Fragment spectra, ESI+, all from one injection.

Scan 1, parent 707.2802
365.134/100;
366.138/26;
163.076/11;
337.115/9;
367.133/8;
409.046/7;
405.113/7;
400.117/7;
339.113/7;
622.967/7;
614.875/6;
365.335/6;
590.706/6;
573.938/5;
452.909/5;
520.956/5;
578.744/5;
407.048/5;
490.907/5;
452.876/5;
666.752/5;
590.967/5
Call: Tentative composition C40H44NaO10+. It comes off at 1.2 min.
Assigned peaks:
  m/z 405.113 C18H22NaO9+
  m/z 367.133 C25H19O3+
  m/z 365.134 C20H22NaO5+

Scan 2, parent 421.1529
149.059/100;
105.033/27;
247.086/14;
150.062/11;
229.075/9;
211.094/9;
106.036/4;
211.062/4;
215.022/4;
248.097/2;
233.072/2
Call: Formula candidates: C19H25N4O5S+, score 0.44. It comes off at 4.1 min.

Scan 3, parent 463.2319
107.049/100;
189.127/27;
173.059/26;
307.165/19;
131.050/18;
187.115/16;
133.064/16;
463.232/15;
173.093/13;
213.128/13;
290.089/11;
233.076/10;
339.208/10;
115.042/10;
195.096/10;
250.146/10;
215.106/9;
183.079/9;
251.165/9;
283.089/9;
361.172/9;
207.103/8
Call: [M+H]+ of C25H34O8; a weak lead is OCC1OC(OC(CCCCc2ccc(O)cc2)CCc2ccc(O)cc2)C(O)C(O)C1O or something close to it. It comes off at 4.4 min.
Possible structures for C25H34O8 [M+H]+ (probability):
  0.31 OCC1OC(OC(CCCCc2ccc(O)cc2)CCc2ccc(O)cc2)C(O)C(O)C1O
  0.05 OCC1OC(Oc2ccc(CCCCC(O)CCc3ccc(O)cc3)cc2)C(O)C(O)C1O
  0.64 other
Assigned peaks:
  m/z 463.232 precursor
  m/z 251.165 C15H23O3+
  m/z 215.106 C14H15O2+
  m/z 189.127 C13H17O+
  m/z 183.079 C13H11O+
  m/z 173.059 C11H9O2+
  m/z 133.064 C9H9O+
  m/z 107.049 C7H7O+

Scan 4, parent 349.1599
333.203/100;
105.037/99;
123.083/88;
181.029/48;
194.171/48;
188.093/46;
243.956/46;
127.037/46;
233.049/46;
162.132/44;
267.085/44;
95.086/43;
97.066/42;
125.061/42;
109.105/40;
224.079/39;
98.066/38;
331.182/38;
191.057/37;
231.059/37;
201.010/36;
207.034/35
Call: Small ions: 95.086 C7H11+. It comes off at 4.5 min.

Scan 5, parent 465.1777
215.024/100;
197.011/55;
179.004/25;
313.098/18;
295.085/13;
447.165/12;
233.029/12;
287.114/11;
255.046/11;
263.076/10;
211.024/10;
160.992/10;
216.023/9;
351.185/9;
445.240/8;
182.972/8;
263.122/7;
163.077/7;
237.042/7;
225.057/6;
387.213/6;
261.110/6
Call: Formula candidates: C21H29N4O6S+, score 0.13. It comes off at 4.9 min.

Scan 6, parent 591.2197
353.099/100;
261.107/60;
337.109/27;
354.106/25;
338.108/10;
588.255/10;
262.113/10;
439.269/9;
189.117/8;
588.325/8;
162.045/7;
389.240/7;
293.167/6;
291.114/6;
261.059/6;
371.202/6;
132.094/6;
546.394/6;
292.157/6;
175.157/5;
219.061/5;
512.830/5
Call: Tentative composition C31H36NaO10+. A better scan would help confirm this. It comes off at 5.6 min.
Assigned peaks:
  m/z 354.106 C18H19NaO6+•
  m/z 337.109 C11H22NaO10+
  m/z 261.059 C10H13O8+
  m/z 219.061 C10H12NaO4+

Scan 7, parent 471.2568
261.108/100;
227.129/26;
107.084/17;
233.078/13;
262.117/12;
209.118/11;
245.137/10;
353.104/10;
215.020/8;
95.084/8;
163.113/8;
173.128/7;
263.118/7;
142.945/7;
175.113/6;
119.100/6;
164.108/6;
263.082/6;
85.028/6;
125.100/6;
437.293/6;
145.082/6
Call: Small ions: 85.028 C4H5O2+. It comes off at 5.7 min.

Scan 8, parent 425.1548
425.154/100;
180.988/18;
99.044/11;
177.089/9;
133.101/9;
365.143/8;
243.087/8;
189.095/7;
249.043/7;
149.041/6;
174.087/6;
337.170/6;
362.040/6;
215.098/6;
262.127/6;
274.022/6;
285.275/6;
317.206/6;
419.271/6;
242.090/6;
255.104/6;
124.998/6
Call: Small ions: 174.087 C6H12N3O3+, 133.101 C10H13+, 99.044 C5H7O2+. It comes off at 5.8 min.

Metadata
Sample origin: Homo sapiens
Acquired on: maXis
Study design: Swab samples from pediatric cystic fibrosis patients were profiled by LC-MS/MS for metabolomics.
Method: maXis LC-MS/MS
Clinical group: pediatric cystic fibrosis
Dataset: Pediatric CF samples
Accession: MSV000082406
